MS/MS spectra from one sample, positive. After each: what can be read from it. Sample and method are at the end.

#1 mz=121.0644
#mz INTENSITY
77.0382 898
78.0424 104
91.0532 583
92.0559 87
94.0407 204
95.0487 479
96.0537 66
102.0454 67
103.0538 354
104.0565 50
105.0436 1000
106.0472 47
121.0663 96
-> Composition C8H9O+; not identified further. Observed at 38 s.
Peak assignments: 77.0382 C6H5+ loss of C2H4O | 91.0532 C7H7+ loss of CH2O | 94.0407 C6H6O+• | 95.0487 C6H7O+ loss of C2H2 | 103.0538 C8H7+ loss of H2O

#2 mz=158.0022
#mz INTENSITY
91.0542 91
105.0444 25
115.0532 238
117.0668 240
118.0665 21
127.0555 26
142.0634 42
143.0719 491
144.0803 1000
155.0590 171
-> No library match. No formula scored well. Observed at 137 s.

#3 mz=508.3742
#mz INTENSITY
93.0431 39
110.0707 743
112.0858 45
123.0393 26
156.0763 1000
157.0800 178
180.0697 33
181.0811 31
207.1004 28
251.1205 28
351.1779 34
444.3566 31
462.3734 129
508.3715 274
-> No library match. Candidate ion formulas, none certain: C28H50N3O5+ (69% of fragment height). By mass alone: 156.0763 C6H10N3O2+, 110.0707 C5H8N3+. Possible markers: 110.0707 (histidine immonium). Observed at 393 s.

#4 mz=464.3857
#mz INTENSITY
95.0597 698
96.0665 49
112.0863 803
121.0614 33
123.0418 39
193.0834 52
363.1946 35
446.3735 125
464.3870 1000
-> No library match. Candidate ion formulas, none certain: C27H50N3O3+ (81% of fragment height). If right, neutral C27H49N3O3, [M+H]+. Assuming C27H50N3O3+: peaks explained: 446.3735 C27H48N3O2+, 112.0863 C5H10N3+, 95.0597 C5H7N2+. Neutral losses: H2O to 446.3735. Observed at 401 s.

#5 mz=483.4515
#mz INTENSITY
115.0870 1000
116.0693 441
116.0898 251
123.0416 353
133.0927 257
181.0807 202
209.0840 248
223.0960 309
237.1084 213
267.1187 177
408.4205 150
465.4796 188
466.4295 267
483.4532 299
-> Ion C29H59N2O3+, likely [M+H]+ of C29H58N2O3; structure open. Observed at 505 s.

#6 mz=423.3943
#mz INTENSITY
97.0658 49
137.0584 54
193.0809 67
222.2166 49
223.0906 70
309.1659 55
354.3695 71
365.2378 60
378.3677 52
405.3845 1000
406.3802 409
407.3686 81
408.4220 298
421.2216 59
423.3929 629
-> Tentative composition C26H51N2O2+. Observed at 516 s.
Peak assignments: 137.0584 C8H9O2+ | 405.3845 C26H49N2O+ loss of H2O | 423.3929 C26H51N2O2+ precursor

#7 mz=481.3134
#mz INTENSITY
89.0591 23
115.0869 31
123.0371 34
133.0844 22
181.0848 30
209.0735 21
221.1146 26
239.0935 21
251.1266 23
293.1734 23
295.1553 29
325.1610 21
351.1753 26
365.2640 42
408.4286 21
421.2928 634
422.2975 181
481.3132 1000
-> Tentatively CCCCCCCCCCCCCCCC(CC(=O)OC(CO)COC(C)=O)OC(C)=O or a related isomer (C25H46O7, [M+Na]+). Observed at 519 s.
Ranked candidates for C25H46O7 [M+Na]+: CCCCCCCCCCCCCCCC(CC(=O)OC(CO)COC(C)=O)OC(C)=O (16%) | something else (84%)
Peak assignments: 221.1146 C11H18NaO3+ | 351.1753 C17H28NaO6+ | 365.2640 C20H38NaO4+ | 481.3132 C25H46NaO7+ precursor

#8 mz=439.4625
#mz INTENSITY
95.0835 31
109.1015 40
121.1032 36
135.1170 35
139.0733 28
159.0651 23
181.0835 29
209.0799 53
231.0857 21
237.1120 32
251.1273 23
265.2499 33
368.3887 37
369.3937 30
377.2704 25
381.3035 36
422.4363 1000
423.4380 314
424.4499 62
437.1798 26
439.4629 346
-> Ion C28H59N2O+, likely [M+H]+ of C28H58N2O; structure open. Observed at 519 s.

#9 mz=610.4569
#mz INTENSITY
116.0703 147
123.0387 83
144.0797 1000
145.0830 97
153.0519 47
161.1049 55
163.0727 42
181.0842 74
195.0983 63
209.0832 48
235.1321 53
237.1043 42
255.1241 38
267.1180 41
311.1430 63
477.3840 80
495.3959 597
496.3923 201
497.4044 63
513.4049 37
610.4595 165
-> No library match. No formula scored well. By mass alone: 144.0797 C10H10N+, 116.0703 C5H10NO2+. Observed at 521 s.

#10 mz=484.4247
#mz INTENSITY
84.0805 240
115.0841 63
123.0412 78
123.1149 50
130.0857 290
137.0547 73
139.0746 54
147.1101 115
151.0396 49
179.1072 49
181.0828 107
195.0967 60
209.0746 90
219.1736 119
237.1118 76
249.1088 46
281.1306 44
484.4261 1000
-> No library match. No formula scored well. By mass alone: 130.0857 C6H12NO2+, 84.0805 C5H10N+. Possible markers: 84.0805 (lysine or pipecolate immonium). Observed at 524 s.

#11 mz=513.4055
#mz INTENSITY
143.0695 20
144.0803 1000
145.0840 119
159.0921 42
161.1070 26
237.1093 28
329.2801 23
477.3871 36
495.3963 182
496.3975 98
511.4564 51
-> Ion C32H53N2O3+, likely [M+H]+ of C32H52N2O3; structure open. Observed at 534 s.
Ranked candidates for C32H52N2O3 [M+H]+: O=C(O)CCCCCCCCCCCCCCCCCCCCC(=O)NCCc1c[nH]c2ccccc12 (in silico) (9%) | COC(=O)CCCCCCCCCCCCCCCCCCCC(=O)NCCc1c[nH]c2ccccc12 (in silico) (5%) | something else (86%)
Peak assignments: 144.0803 C10H10N+ | 159.0921 C10H11N2+

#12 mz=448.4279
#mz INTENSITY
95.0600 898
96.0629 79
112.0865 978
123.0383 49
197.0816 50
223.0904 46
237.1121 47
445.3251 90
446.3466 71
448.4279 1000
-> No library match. No formula scored well. By mass alone: 112.0865 C5H10N3+, 95.0600 C5H7N2+. Observed at 535 s.

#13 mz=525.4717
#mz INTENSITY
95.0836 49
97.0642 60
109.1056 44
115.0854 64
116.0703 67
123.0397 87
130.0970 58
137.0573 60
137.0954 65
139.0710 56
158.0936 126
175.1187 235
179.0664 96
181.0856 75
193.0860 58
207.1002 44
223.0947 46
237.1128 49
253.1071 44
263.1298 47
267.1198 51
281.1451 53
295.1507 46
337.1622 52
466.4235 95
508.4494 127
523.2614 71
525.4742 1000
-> Tentative composition C30H61N4O3+. Observed at 541 s.
Peak assignments: 97.0642 C6H9O+ | 115.0854 C5H11N2O+ | 116.0703 C5H10NO2+ | 130.0970 C5H12N3O+ | 137.0573 C6H7N3O+• | 137.0954 C9H13O+ | 175.1187 C6H15N4O2+ | 193.0860 C11H13O3+ | 207.1002 C12H15O3+ | 466.4235 C29H56NO3+ loss of CH5N3 | 525.4742 C30H61N4O3+ precursor

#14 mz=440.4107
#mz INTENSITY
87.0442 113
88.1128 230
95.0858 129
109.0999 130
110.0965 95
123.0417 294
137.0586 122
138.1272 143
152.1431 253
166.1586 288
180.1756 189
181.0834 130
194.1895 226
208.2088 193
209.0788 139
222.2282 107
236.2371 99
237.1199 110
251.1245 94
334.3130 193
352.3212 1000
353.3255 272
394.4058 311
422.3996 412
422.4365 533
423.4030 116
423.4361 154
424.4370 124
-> Tentative composition C27H54NO3+. Observed at 555 s.

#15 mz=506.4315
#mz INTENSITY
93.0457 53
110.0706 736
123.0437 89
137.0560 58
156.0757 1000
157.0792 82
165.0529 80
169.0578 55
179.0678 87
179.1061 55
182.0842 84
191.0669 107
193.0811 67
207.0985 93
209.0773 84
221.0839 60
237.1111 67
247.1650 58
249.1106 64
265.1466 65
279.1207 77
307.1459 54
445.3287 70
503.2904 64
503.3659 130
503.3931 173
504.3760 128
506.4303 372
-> Tentatively CCCCCCCCCCCCCCCCCCCCCCCC(=O)NC(Cc1ncc[nH]1)C(=O)O or a related isomer (C30H55N3O3, [M+H]+). Likely class: Carboxylic acids and derivatives. Observed at 576 s.
Ranked candidates for C30H55N3O3 [M+H]+: CCCCCCCCCCCCCCCCCCCCCCCC(=O)NC(Cc1ncc[nH]1)C(=O)O (15%) | 3-(1H-imidazol-5-yl)-2-(tetracosanoylamino)propanoic acid, CCCCCCCCCCCCCCCCCCCCCCCC(=O)NC(Cc1cnc[nH]1)C(=O)O (in silico) (7%) | something else (78%)
Peak assignments: 110.0706 C5H8N3+ | 156.0757 C6H10N3O2+ | 179.1061 C11H15O2+ | 506.4303 C30H56N3O3+ precursor

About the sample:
Instrument: maXis
Sample metadata: run type: standard; material: synthetic N-acyl amide mixture from C24:0 fatty acid; method: LC-MS/MS positive mode, maXis Q-ToF
Project: Synthetic mixtures of acyl amides
MassIVE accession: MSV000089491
